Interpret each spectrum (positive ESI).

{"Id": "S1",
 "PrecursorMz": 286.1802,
 "peak_list": [[132.0448, 0.01], [146.0600, 0.10, "C9H8NO+ (loss of C9H16O)"], [147.0673, 0.05, "C9H9NO+•"], [159.0677, 0.03], [173.0836, 0.03], [174.0550, 0.18, "C10H8NO2+ (loss of C8H16)"], [175.0627, 0.51, "C10H9NO2+•"], [176.0673, 0.07], [184.0757, 0.02], [186.0550, 0.07, "C11H8NO2+ (loss of C7H16)"], [188.0703, 0.07, "C11H10NO2+ (loss of C7H14)"], [189.0766, 0.03], [198.0925, 0.02], [200.0705, 0.02, "C12H10NO2+ (loss of C6H14)"], [202.0868, 0.03, "C12H12NO2+ (loss of C6H12)"], [284.1248, 0.02], [284.2015, 0.06], [286.1799, 1.00, "C18H24NO2+ (precursor)"]]}
Annotation: Tentatively 1-hydroxy-2-(non-1-en-1-yl)quinolin-4-one, CCCCCCCC=Cc1cc(=O)c2ccccc2n1O (C18H23NO2, [M+H]+). It comes off at 10.3 min.
Chance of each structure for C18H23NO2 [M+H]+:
- 58% 1-hydroxy-2-(non-1-en-1-yl)quinolin-4-one, CCCCCCCC=Cc1cc(=O)c2ccccc2n1O
- 13% CCCCCC=CCc1c(C)c(O)c2ccccc2[n+]1[O-]
- 29% not listed

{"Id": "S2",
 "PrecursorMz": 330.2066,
 "peak_list": [[130.0646, 0.06, "C9H8N+"], [158.0597, 0.06, "C10H8NO+ (loss of C10H20O2)"], [174.0553, 0.06, "C10H8NO2+ (loss of C10H20O)"], [182.0602, 0.05], [183.0683, 0.06], [184.0755, 0.15, "C12H10NO+ (loss of C8H18O2)"], [196.0764, 0.21], [200.0697, 0.09, "C12H10NO2+ (loss of C8H18O)"], [210.0914, 0.23], [298.1802, 1.00, "C19H24NO2+ (loss of CH4O)"], [299.1844, 0.18], [330.2074, 0.09, "C20H28NO3+ (precursor)"]]}
Annotation: Likely formula C20H27NO3 ([M+H]+, ion C20H28NO3+). It comes off at 10.3 min.
Chance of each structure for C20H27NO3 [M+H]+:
- 7% CCCCCCCCCc1[nH]c2ccccc2c(=O)c1C(=O)OC (in silico)
- 5% CCCCCCCCCC(=O)c1c(C(=O)OC)[nH]c2ccccc12 (in silico)
- 88% not listed

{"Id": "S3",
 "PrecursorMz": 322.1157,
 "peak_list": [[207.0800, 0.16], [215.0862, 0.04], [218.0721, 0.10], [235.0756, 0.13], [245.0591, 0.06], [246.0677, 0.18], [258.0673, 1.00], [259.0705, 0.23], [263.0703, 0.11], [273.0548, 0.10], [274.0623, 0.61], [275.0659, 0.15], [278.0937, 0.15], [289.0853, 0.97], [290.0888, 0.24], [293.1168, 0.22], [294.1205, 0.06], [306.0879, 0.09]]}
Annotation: Likely formula C20H16O4 ([M+H]+, ion C20H17O4+). What was isolated is the M+1 isotope of that ion. It comes off at 10.3 min.

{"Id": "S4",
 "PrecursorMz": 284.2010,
 "peak_list": [[118.0654, 0.01], [130.0655, 0.01], [144.0809, 0.07, "C10H10N+ (loss of C9H16O)"], [145.0871, 0.02], [172.0757, 0.04, "C11H10NO+ (loss of C8H16)"], [173.0837, 0.45, "C11H11NO+•"], [174.0878, 0.09], [184.0758, 0.10, "C12H10NO+ (loss of C7H16)"], [185.0802, 0.02], [186.0913, 0.08, "C12H12NO+ (loss of C7H14)"], [187.0979, 0.03], [198.0913, 0.08, "C13H12NO+ (loss of C6H14)"], [199.0975, 0.03], [200.1067, 0.03, "C13H14NO+ (loss of C6H12)"], [212.1070, 0.03, "C14H14NO+ (loss of C5H12)"], [213.1134, 0.01], [214.1225, 0.01], [284.2012, 1.00, "C19H26NO+ (precursor)"]]}
Annotation: Tentatively 3-methyl-2-[(E)-non-2-enyl]-1H-quinolin-4-one, CCCCCCC=CCc1[nH]c2ccccc2c(=O)c1C (C19H25NO, [M+H]+). It comes off at 10.4 min.
Chance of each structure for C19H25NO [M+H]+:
- 62% 3-methyl-2-[(E)-non-2-enyl]-1H-quinolin-4-one, CCCCCCC=CCc1[nH]c2ccccc2c(=O)c1C
- 6% 2-methyl-3-[(Z)-non-2-enyl]-1H-quinolin-4-one, CCCCCCC=CCc1c(C)[nH]c2ccccc2c1=O
- 32% not listed

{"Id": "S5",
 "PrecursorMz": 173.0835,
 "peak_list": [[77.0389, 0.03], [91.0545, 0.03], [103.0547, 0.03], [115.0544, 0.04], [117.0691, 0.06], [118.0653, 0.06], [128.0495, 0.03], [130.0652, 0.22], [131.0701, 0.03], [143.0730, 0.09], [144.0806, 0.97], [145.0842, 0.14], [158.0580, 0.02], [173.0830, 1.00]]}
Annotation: Small ions: 144.0806 C10H10N+, 130.0652 C9H8N+, 118.0653 C8H8N+, 117.0691 C9H9+. No confident formula. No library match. It comes off at 10.4 min.

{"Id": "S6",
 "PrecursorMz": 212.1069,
 "peak_list": [[154.0653, 0.13, "C11H8N+ (loss of C3H6O)"], [173.0837, 0.05, "C11H11NO+•"], [183.0674, 0.05, "C12H9NO+•"], [184.0752, 0.12, "C12H10NO+ (loss of C2H4)"], [196.0754, 0.29, "C13H10NO+ (loss of CH4)"], [197.0831, 0.48, "C13H11NO+•"], [198.0900, 0.17], [210.0910, 0.11], [212.1066, 1.00, "C14H14NO+ (precursor)"]]}
Annotation: Likely formula C14H13NO ([M+H]+, ion C14H14NO+). It comes off at 10.4 min.

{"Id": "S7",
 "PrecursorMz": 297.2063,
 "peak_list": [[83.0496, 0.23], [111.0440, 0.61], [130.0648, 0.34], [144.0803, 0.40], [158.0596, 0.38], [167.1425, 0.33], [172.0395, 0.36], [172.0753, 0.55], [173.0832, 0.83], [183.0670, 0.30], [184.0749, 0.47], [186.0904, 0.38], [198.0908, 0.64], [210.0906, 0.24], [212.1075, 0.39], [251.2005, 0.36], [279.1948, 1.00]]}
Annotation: Neutral losses: H2O to 279.1948, CH2O2 to 251.2005. Small ions: 144.0803 C10H10N+, 130.0648 C9H8N+, 111.0440 C6H7O2+, 83.0496 C5H7O+. No confident formula. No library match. It comes off at 10.9 min.

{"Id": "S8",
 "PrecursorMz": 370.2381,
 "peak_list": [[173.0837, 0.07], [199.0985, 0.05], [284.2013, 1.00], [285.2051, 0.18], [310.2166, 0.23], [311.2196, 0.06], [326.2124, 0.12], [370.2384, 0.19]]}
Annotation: Neutral losses: C2H4O2 to 310.2166. Formula candidates: C23H32NO3+, score 0.58. The first would be C23H31NO3 as [M+H]+. Assuming C23H32NO3+: assigned ions: 326.2124 C21H28NO2+, 310.2166 C21H28NO+, 284.2013 C19H26NO+. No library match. It comes off at 11.0 min.

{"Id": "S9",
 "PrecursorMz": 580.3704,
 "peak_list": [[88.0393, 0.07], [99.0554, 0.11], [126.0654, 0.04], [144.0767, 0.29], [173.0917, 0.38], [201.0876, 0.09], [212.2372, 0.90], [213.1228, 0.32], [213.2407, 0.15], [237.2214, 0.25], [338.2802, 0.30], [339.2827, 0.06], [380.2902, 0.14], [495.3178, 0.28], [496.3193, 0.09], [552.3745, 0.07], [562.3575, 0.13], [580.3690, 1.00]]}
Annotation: Formula candidates: C29H50N5O7+, score 0.82. The first would be C29H49N5O7 as [M+H]+. Assuming C29H50N5O7+: peaks explained: 562.3575 C29H48N5O6+, 552.3745 C28H50N5O6+, 495.3178 C25H43N4O6+, 380.2902 C21H38N3O3+, 338.2802 C19H36N3O2+, 237.2214 C16H29O+, 213.1228 C10H17N2O3+, 212.2372 C14H30N+, 201.0876 C8H13N2O4+, 173.0917 C7H13N2O3+, 144.0767 C5H10N3O2+, 126.0654 C5H8N3O+, 99.0554 C4H7N2O+, 88.0393 C3H6NO2+. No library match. It comes off at 11.1 min.

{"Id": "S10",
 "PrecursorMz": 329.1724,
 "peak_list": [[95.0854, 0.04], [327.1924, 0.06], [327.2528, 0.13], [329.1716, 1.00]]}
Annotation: Composition C18H26NaO4+; not identified further. This ion alone may not settle the call. It comes off at 11.5 min.

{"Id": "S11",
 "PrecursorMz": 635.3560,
 "peak_list": [[167.0337, 0.01], [307.1902, 0.02], [327.1934, 0.05, "C19H28NaO3+"], [328.1957, 0.02], [329.1717, 1.00, "C18H26NaO4+"], [330.1753, 0.19], [331.1766, 0.02], [347.1822, 0.10, "C18H28NaO5+"], [348.1861, 0.02], [479.7562, 0.01]]}
Annotation: Best ion formula, uncertain: C36H52NaO8+. It comes off at 11.6 min.

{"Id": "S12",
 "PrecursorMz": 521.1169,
 "peak_list": [[188.0343, 0.37, "C10H6NO3+"], [206.0440, 0.07, "C10H8NO4+"], [272.0533, 0.16, "C18H10NS+"], [300.0482, 0.11, "C19H10NOS+"], [317.0507, 0.08], [318.0567, 0.13, "C19H12NO2S+"], [319.0658, 0.29, "C19H13NO2S+•"], [320.0693, 0.05], [334.0900, 0.93, "C20H16NO2S+ (loss of C10H5NO3)"], [335.0927, 0.16], [360.0687, 0.11, "C21H14NO3S+ (loss of C9H7NO2)"], [378.0802, 0.09, "C21H16NO4S+ (loss of C9H5NO)"], [521.1155, 1.00, "C30H21N2O5S+ (precursor)"]]}
Annotation: Best ion formula, uncertain: C30H21N2O5S+. It comes off at 11.6 min.

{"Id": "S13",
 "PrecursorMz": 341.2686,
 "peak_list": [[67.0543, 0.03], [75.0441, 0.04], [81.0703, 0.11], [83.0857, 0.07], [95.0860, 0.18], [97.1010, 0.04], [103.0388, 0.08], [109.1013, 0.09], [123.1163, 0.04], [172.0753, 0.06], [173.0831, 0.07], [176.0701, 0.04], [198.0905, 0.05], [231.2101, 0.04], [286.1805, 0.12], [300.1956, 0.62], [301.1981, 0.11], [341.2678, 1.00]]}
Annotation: Composition C20H37O4+; not identified further. It comes off at 12.0 min.

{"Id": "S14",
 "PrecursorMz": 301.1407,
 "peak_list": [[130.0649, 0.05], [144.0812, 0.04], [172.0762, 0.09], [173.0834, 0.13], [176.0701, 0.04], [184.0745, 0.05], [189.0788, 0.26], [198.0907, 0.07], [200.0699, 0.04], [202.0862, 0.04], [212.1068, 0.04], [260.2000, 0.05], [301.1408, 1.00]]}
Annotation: Probably not a sample metabolite as such: calcium adduct ion, CaC10H26N2O4Na+. It comes off at 12.1 min.

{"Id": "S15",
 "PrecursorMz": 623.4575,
 "peak_list": [[312.2317, 1.00, "C21H30NO+"], [313.2350, 0.21], [314.2372, 0.01], [540.0077, 0.01]]}
Annotation: Best ion formula, uncertain: C42H59N2O2+. This ion alone may not settle the call. It comes off at 12.2 min.

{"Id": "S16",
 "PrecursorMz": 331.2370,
 "peak_list": [[83.0859, 0.04], [94.0646, 0.05, "C6H8N+"], [97.1018, 0.04, "C7H13+"], [121.0756, 0.40, "C7H9N2+"], [122.0828, 0.18, "C7H10N2+•"], [145.0762, 0.07, "C9H9N2+ (loss of C11H22O2)"], [146.0835, 0.05], [149.0706, 1.00, "C8H9N2O+ (loss of C12H22O)"], [150.0746, 0.11], [163.0864, 0.08, "C9H11N2O+ (loss of C11H20O)"], [164.0939, 0.36, "C9H12N2O+•"], [165.0969, 0.04], [167.1420, 0.05, "C11H19O+ (loss of C9H12N2O)"], [329.2680, 0.19], [331.2372, 0.80, "C20H31N2O2+ (precursor)"]]}
Annotation: Best ion formula, uncertain: C20H31N2O2+. It comes off at 12.4 min.

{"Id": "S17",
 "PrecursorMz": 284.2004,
 "peak_list": [[130.0654, 0.02], [144.0808, 0.08, "C10H10N+ (loss of C9H16O)"], [145.0867, 0.02], [158.0594, 0.02], [172.0755, 0.04, "C11H10NO+ (loss of C8H16)"], [173.0832, 0.66, "C11H11NO+•"], [174.0874, 0.10], [184.0756, 0.12, "C12H10NO+ (loss of C7H16)"], [186.0912, 0.10, "C12H12NO+ (loss of C7H14)"], [187.0970, 0.03], [197.0816, 0.02], [198.0909, 0.11, "C13H12NO+ (loss of C6H14)"], [199.0967, 0.03], [200.1070, 0.03, "C13H14NO+ (loss of C6H12)"], [211.0975, 0.02], [212.1064, 0.03, "C14H14NO+ (loss of C5H12)"], [282.1852, 0.04], [284.2002, 1.00, "C19H26NO+ (precursor)"]]}
Annotation: Tentatively 3-methyl-2-[(E)-non-2-enyl]-1H-quinolin-4-one, CCCCCCC=CCc1[nH]c2ccccc2c(=O)c1C (C19H25NO, [M+H]+). It comes off at 12.5 min.
Chance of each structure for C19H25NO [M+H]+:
- 62% 3-methyl-2-[(E)-non-2-enyl]-1H-quinolin-4-one, CCCCCCC=CCc1[nH]c2ccccc2c(=O)c1C
- 6% 2-methyl-3-[(Z)-non-2-enyl]-1H-quinolin-4-one, CCCCCCC=CCc1c(C)[nH]c2ccccc2c1=O
- 32% not listed

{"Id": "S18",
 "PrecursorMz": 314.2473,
 "peak_list": [[144.0802, 0.01, "C10H10N+ (loss of C11H22O)"], [173.0829, 0.15, "C11H11NO+•"], [174.0871, 0.02], [186.0907, 0.05, "C12H12NO+ (loss of C9H20)"], [187.0971, 0.02], [200.1064, 0.01, "C13H14NO+ (loss of C8H18)"], [312.2309, 0.02], [314.2471, 1.00, "C21H32NO+ (precursor)"]]}
Annotation: Likely 3-methyl-2-undecyl-1H-quinolin-4-one, CCCCCCCCCCCc1[nH]c2ccccc2c(=O)c1C or a close isomer (C21H31NO, [M+H]+). It comes off at 12.6 min.
Chance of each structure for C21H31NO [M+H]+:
- 70% 3-methyl-2-undecyl-1H-quinolin-4-one, CCCCCCCCCCCc1[nH]c2ccccc2c(=O)c1C
- 30% not listed

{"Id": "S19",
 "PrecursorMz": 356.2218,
 "peak_list": [[81.0695, 0.03], [95.0856, 0.07, "C7H11+"], [109.1013, 0.04], [144.0808, 0.03], [160.0754, 0.03], [172.0753, 0.06, "C11H10NO+ (loss of C11H20O2)"], [173.0825, 0.10, "C11H11NO+•"], [174.0897, 0.04], [176.0701, 0.04, "C10H10NO2+ (loss of C12H20O)"], [184.0756, 0.03], [186.0911, 0.04], [198.0905, 0.07, "C13H12NO+ (loss of C9H18O2)"], [202.0855, 0.02], [212.1065, 0.03], [216.1012, 0.02], [300.1952, 1.00, "C19H26NO2+ (loss of C3H4O)"], [301.1982, 0.19], [356.2210, 0.28, "C22H30NO3+ (precursor)"]]}
Annotation: Best ion formula, uncertain: C22H30NO3+. It comes off at 12.7 min.

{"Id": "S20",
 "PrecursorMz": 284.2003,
 "peak_list": [[81.0697, 0.03], [95.0855, 0.04, "C7H11+ (loss of C12H15NO)"], [109.1011, 0.02], [130.0646, 0.03], [144.0807, 0.09, "C10H10N+ (loss of C9H16O)"], [171.0917, 0.07], [172.0751, 0.03, "C11H10NO+ (loss of C8H16)"], [173.0834, 0.69, "C11H11NO+•"], [174.0877, 0.10], [184.0752, 0.11, "C12H10NO+ (loss of C7H16)"], [185.0808, 0.02], [186.0907, 0.09, "C12H12NO+ (loss of C7H14)"], [187.0980, 0.03], [198.0909, 0.10, "C13H12NO+ (loss of C6H14)"], [199.0971, 0.03], [200.1065, 0.03, "C13H14NO+ (loss of C6H12)"], [212.1057, 0.02], [284.2003, 1.00, "C19H26NO+ (precursor)"]]}
Annotation: Tentatively 3-methyl-2-[(E)-non-2-enyl]-1H-quinolin-4-one, CCCCCCC=CCc1[nH]c2ccccc2c(=O)c1C (C19H25NO, [M+H]+). It comes off at 13.2 min.
Chance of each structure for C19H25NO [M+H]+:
- 62% 3-methyl-2-[(E)-non-2-enyl]-1H-quinolin-4-one, CCCCCCC=CCc1[nH]c2ccccc2c(=O)c1C
- 6% 2-methyl-3-[(Z)-non-2-enyl]-1H-quinolin-4-one, CCCCCCC=CCc1c(C)[nH]c2ccccc2c1=O
- 32% not listed

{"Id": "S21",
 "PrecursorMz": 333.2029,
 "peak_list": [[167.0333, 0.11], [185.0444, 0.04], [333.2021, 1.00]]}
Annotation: Composition C18H30NaO4+; not identified further. This ion alone may not settle the call. It comes off at 13.7 min.

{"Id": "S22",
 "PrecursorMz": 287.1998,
 "peak_list": [[77.0384, 0.06, "C6H5+"], [83.0126, 0.19, "C4H3O2+"], [91.0543, 0.05, "C7H7+ (loss of C12H20O2)"], [105.0334, 0.51, "C7H5O+ (loss of C12H22O)"], [105.0708, 0.03], [106.0373, 0.04], [115.0540, 0.11, "C9H7+ (loss of C10H20O2)"], [117.0701, 0.11, "C9H9+ (loss of C10H18O2)"], [129.0700, 0.05, "C10H9+ (loss of C9H18O2)"], [133.0640, 0.03, "C9H9O+ (loss of C10H18O)"], [143.0862, 0.03, "C11H11+ (loss of C8H16O2)"], [147.0810, 0.04, "C10H11O+ (loss of C9H16O)"], [161.0595, 0.55, "C10H9O2+ (loss of C9H18)"], [162.0624, 0.06], [173.0839, 0.06], [174.0858, 0.05], [285.2043, 0.15], [287.2000, 1.00, "C19H27O2+ (precursor)"]]}
Annotation: Likely formula C19H26O2 ([M+H]+, ion C19H27O2+). It comes off at 13.9 min.

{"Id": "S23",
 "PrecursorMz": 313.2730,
 "peak_list": [[71.0855, 0.03, "C5H11+"], [83.0857, 0.04, "C6H11+"], [85.1018, 0.05, "C6H13+"], [95.0858, 0.07, "C7H11+"], [109.1005, 0.03, "C8H13+"], [239.2359, 0.03, "C16H31O+ (loss of C3H6O2)"], [257.2470, 0.04, "C16H33O2+ (loss of C3H4O)"], [311.1971, 0.11], [313.2733, 1.00, "C19H37O3+ (precursor)"]]}
Annotation: Composition C19H37O3+; not identified further. It comes off at 14.2 min.

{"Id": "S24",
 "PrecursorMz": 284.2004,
 "peak_list": [[105.0337, 0.03], [144.0802, 0.11, "C10H10N+ (loss of C9H16O)"], [172.0757, 0.07, "C11H10NO+ (loss of C8H16)"], [173.0830, 0.80, "C11H11NO+•"], [174.0873, 0.12], [184.0748, 0.13, "C12H10NO+ (loss of C7H16)"], [186.0908, 0.09, "C12H12NO+ (loss of C7H14)"], [187.0975, 0.06], [198.0913, 0.15, "C13H12NO+ (loss of C6H14)"], [199.0964, 0.04], [200.1070, 0.05, "C13H14NO+ (loss of C6H12)"], [212.1072, 0.05, "C14H14NO+ (loss of C5H12)"], [282.2779, 0.09], [284.2000, 1.00, "C19H26NO+ (precursor)"]]}
Annotation: Tentatively 3-methyl-2-[(E)-non-2-enyl]-1H-quinolin-4-one, CCCCCCC=CCc1[nH]c2ccccc2c(=O)c1C (C19H25NO, [M+H]+). It comes off at 14.3 min.
Chance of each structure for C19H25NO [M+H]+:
- 62% 3-methyl-2-[(E)-non-2-enyl]-1H-quinolin-4-one, CCCCCCC=CCc1[nH]c2ccccc2c(=O)c1C
- 6% 2-methyl-3-[(Z)-non-2-enyl]-1H-quinolin-4-one, CCCCCCC=CCc1c(C)[nH]c2ccccc2c1=O
- 32% not listed

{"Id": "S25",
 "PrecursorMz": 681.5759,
 "peak_list": [[70.0653, 0.18, "C4H8N+"], [115.0863, 1.00, "C5H11N2O+"], [116.0702, 0.20, "C5H10NO2+"], [116.0891, 0.06], [133.0963, 0.07, "C5H13N2O2+"], [141.0652, 0.02], [159.0755, 0.06, "C6H11N2O3+"], [237.2220, 0.04, "C16H29O+"], [333.2900, 0.05, "C21H37N2O+"], [350.2577, 0.04], [351.3021, 0.07], [352.2848, 0.15, "C21H38NO3+"], [353.2656, 0.72, "C16H37N2O6+"], [354.2675, 0.05], [369.3104, 0.06, "C21H41N2O3+"], [515.3948, 0.03], [681.5753, 0.62, "C40H77N2O6+ (precursor)"]]}
Annotation: [M+H]+ of C40H76N2O6; a weak lead is CCCCCCCCCCCCCC(CC(=O)NC(CCCN)C(=O)O)OC(=O)C(O)CCCCCCCCC1CC1CCCCCC or something close to it. It comes off at 14.3 min.
Chance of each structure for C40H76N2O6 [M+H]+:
- 32% CCCCCCCCCCCCCC(CC(=O)NC(CCCN)C(=O)O)OC(=O)C(O)CCCCCCCCC1CC1CCCCCC
- 32% CCCCCCCCCCCCCC(CC(=O)NC(CCCN)C(=O)O)OC(=O)CC(O)CCCCCCCC1CC1CCCCCC
- 36% not listed

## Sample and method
Sample origin: Burkholderia
MS platform: impact
Preparation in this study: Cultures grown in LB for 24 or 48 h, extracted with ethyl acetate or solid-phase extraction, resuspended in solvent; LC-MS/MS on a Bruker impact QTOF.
Sample metadata: medium: LB; extract: ethyl acetate; time: 48 h; strain: Burkholderia multivorans CF-1
Title: Burkholderia trimethoprim LB
Repository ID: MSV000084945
